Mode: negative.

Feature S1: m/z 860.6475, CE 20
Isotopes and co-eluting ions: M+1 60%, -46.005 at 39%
(634.6119, 100.0%) <C41H80NO3->
(814.6373, 83.8%) <C46H88NO10- loss of CH2O2>
(815.6008, 36.6%)
(294.2515, 26.0%)
(119.0406, 15.5%)
(653.5917, 15.5%) <C44H77O3->
(277.2151, 14.1%)
(378.8435, 14.1%)
(841.5111, 14.1%)
(241.0054, 13.4%)
(160.8374, 12.7%)
Assignment: Ion formula probably C47H90NO12-. Retention 292 s.

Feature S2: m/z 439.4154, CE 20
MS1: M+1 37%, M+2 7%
(393.4110, 100.0%) <C27H53O- loss of CH2O2>
(439.4152, 61.2%) <C28H55O3- precursor>
(394.4141, 43.8%)
(227.7988, 6.1%)
(363.3579, 3.9%)
(391.3866, 3.7%)
(337.3621, 3.3%)
(392.4010, 3.3%)
(365.3993, 3.0%)
Assignment: The ion is C28H55O3-. Likely class: Fatty Acyls. A better scan would help confirm this. Retention 294 s.

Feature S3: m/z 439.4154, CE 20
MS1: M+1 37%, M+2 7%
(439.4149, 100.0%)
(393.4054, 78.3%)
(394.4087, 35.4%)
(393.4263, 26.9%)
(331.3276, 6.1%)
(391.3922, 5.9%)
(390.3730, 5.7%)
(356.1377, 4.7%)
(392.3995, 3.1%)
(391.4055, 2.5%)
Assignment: The ion is C28H55O3-. A better scan would help confirm this. Retention 294 s.

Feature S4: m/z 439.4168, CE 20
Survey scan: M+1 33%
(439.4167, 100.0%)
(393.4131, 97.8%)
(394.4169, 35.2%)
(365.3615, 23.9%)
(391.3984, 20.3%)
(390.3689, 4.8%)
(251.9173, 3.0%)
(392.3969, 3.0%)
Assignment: The ion is C28H55O3-. A better scan would help confirm this. Retention 295 s.

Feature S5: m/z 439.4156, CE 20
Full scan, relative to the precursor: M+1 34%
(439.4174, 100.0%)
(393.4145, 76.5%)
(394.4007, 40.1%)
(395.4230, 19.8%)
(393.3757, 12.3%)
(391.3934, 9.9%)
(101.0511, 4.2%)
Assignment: The ion is C28H55O3-. A better scan would help confirm this. Retention 295 s.

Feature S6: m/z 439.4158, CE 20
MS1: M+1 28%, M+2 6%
(393.4105, 100.0%) <C27H53O- loss of CH2O2>
(439.4139, 87.2%) <C28H55O3- precursor>
(394.4130, 27.5%)
(365.3441, 4.1%) <C24H45O2- loss of C4H10O>
(437.3840, 3.6%)
(421.3974, 3.1%)
Assignment: The ion is C28H55O3-. A better scan would help confirm this. Retention 296 s.

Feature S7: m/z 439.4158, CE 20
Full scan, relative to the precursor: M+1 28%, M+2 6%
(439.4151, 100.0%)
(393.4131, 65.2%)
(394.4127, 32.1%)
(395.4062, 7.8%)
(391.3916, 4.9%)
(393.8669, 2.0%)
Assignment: The ion is C28H55O3-. A better scan would help confirm this. Retention 296 s.

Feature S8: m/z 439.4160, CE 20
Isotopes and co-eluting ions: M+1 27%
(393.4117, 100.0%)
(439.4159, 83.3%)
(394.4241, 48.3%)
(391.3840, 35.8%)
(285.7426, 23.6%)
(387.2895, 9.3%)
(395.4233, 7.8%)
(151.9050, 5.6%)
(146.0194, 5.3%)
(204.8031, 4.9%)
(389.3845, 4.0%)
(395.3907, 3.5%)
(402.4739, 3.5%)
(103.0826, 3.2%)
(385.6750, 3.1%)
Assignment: The ion is C28H55O3-. Retention 296 s.

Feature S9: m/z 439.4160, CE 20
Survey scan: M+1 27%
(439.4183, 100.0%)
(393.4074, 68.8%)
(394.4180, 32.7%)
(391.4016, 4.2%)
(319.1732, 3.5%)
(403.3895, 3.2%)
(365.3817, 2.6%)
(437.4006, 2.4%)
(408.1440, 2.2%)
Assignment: The ion is C28H55O3-. A better scan would help confirm this. Retention 296 s.

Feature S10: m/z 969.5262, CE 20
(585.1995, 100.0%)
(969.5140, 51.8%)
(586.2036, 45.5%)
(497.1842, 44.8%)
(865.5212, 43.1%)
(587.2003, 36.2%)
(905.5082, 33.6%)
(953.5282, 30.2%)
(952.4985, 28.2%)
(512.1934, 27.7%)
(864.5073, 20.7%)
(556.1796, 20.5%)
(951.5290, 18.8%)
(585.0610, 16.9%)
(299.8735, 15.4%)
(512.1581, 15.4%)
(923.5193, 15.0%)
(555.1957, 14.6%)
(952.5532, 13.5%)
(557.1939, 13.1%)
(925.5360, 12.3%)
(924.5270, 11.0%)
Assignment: Precursor loses NH3 to 952.4985, CO2 to 925.5360, CH2O2 to 923.5193, CH2O2 + H2O to 905.5082. Formula: undetermined. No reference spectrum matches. Retention 309 s.

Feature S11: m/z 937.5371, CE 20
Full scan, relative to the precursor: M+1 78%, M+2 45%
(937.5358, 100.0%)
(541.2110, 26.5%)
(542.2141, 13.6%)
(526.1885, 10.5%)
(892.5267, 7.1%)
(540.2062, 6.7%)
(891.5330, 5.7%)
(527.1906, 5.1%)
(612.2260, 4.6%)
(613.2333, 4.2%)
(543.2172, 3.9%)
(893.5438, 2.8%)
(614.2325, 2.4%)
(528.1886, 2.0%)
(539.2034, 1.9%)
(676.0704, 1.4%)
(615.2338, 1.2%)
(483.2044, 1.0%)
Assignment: Precursor loses CO2 to 893.5438, CH2O2 to 891.5330. Formula: undetermined. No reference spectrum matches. Retention 312 s.

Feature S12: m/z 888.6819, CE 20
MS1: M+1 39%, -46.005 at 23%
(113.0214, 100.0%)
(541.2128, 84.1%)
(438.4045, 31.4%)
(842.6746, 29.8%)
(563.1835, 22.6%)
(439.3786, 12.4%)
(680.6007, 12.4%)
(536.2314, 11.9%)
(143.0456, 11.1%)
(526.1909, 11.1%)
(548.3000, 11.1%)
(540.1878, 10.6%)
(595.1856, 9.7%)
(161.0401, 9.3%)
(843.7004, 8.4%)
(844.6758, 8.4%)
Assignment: Ion formula probably C49H94NO12-. Much of the strong signal is not assigned to this ion. Retention 317 s.

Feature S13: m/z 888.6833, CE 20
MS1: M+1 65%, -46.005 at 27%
(842.6783, 100.0%) <C48H92NO10- loss of CH2O2>
(101.0288, 39.4%)
(452.3595, 36.5%) <C23H50NO7->
(541.2195, 33.3%)
(526.2040, 23.0%)
(541.1924, 19.7%)
(143.0279, 16.1%)
(439.3821, 14.6%)
(526.1758, 14.6%)
(482.1875, 13.1%)
(664.6362, 13.1%)
(680.6196, 13.1%) <C42H82NO5->
Assignment: The ion is C49H94NO12-. Likely class: Sphingolipids. A better scan would help confirm this. Retention 319 s.

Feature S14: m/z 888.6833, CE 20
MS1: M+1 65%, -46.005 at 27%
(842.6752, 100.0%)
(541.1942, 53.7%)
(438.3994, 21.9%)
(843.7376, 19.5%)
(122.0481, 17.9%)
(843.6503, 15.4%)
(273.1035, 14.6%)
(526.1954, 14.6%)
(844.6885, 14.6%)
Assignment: Ion formula probably C49H94NO12-. A better scan would help confirm this. Retention 320 s.

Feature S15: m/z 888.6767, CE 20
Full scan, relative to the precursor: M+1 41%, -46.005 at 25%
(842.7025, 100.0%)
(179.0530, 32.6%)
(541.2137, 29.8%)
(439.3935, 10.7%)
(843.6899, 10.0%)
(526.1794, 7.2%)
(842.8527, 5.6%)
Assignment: Ion formula probably C49H94NO12-. Much of the strong signal is not assigned to this ion. Retention 321 s.

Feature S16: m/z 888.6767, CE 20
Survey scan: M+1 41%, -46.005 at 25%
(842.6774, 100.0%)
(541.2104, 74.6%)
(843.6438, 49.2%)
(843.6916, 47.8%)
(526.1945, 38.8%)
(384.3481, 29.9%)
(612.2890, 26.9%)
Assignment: Ion formula probably C49H94NO12-. Much of the strong signal is not assigned to this ion. Retention 321 s.

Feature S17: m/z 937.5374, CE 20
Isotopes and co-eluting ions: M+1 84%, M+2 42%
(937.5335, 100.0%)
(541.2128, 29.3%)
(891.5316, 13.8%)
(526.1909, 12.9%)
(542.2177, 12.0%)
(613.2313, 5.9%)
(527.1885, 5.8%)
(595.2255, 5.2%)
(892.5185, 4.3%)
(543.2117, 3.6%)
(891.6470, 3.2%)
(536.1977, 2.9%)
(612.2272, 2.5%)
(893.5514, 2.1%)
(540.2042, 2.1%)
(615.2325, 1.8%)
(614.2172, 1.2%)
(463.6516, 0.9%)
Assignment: Precursor loses CH3NO to 892.5185, CH2O2 to 891.5316. Formula: undetermined. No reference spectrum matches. Retention 324 s.

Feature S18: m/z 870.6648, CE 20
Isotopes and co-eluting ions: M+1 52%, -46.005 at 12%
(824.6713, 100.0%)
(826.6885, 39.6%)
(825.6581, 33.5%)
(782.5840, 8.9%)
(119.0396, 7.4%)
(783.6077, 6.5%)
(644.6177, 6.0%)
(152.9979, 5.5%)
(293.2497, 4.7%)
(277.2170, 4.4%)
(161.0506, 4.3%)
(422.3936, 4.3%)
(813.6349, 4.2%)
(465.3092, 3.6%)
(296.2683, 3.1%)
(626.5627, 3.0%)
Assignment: Ion formula probably C49H92NO11-. Retention 326 s.

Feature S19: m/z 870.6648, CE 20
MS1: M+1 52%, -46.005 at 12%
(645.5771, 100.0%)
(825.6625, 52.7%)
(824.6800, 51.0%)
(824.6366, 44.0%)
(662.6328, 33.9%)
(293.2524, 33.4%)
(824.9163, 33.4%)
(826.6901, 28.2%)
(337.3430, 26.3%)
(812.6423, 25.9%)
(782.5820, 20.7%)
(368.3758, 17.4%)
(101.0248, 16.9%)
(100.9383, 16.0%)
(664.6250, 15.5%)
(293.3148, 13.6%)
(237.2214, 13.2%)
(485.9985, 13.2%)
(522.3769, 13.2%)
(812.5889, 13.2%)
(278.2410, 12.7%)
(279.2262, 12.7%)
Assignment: The ion is C49H92NO11-. A better scan would help confirm this. Retention 326 s.

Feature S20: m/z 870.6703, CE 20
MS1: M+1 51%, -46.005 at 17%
(824.6622, 100.0%) <C48H90NO9- loss of CH2O2>
(825.6627, 18.6%)
(826.6455, 18.1%) <C47H88NO10- loss of C2H4O>
(436.3851, 11.5%)
(645.6150, 10.4%)
(311.3014, 8.9%)
(644.5721, 8.7%)
(131.0324, 7.0%)
(663.6150, 7.0%)
(383.3550, 6.7%) <C24H47O3->
(504.3311, 6.0%)
(472.8069, 5.7%)
(781.5657, 5.7%)
(367.3364, 5.1%) <C27H43->
(143.0322, 4.9%)
(207.9936, 4.9%) <CH6NO11->
(293.2475, 4.3%) <C19H33O2->
(504.3565, 4.2%) <C26H50NO8->
(662.5758, 4.1%) <C41H76NO5->
(646.5894, 3.4%)
(408.3790, 3.0%)
(519.2300, 3.0%)
Assignment: Ion formula probably C49H92NO11-. Retention 327 s.

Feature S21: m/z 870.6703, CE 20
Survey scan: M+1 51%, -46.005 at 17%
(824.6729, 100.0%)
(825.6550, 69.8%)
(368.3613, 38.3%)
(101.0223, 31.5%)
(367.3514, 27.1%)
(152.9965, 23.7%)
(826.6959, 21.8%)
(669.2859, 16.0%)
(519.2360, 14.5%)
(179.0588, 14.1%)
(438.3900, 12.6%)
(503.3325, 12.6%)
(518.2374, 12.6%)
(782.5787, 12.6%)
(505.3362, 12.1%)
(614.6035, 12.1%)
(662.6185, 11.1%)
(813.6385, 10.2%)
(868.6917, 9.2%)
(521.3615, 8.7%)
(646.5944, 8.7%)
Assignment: Ion formula probably C49H92NO11-. Much of the strong signal is not assigned to this ion. Retention 327 s.

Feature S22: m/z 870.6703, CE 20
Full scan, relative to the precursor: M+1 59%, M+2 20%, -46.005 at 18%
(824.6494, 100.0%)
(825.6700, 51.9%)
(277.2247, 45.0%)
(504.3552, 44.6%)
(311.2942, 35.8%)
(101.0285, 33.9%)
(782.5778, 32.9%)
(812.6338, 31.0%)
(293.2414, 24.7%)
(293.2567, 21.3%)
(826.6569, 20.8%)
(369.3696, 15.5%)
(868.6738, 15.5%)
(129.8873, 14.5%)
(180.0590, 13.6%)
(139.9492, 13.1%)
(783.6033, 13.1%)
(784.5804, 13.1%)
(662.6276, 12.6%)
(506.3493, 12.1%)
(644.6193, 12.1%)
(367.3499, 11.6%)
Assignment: Ion formula probably C49H92NO11-. Retention 328 s.

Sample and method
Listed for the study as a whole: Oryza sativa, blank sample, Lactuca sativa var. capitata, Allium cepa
MS platform: Waters Xevo G2 Q-Tof
Sample: growth med: soil (promix and vermiculite); tissue: leaf, stem; cultivar: Futohetima; organism: Luffa aegyptiaca
Title: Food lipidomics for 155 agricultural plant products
